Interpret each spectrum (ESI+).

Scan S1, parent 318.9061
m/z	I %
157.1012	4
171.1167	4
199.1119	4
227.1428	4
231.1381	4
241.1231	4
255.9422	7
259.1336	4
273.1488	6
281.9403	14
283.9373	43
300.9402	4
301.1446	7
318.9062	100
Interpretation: Ion formula probably C13H5Cl4O+. What was isolated is the M+2 isotope of that ion. Elutes at 12 s.

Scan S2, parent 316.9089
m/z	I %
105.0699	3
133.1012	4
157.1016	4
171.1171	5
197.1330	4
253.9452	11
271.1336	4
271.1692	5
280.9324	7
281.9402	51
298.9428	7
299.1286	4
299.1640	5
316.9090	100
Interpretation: Precursor loses HCl to 280.9324. Ion formula probably C13H5Cl4O+. (p = 0.88). Elutes at 13 s.

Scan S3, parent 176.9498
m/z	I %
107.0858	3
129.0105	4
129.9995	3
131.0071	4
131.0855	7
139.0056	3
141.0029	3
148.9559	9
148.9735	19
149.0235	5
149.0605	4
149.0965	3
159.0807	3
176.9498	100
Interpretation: Precursor loses CO to 148.9559. Elutes at 16 s.

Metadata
Source given for the study: environmental samples
MS platform: Q Exactive
Study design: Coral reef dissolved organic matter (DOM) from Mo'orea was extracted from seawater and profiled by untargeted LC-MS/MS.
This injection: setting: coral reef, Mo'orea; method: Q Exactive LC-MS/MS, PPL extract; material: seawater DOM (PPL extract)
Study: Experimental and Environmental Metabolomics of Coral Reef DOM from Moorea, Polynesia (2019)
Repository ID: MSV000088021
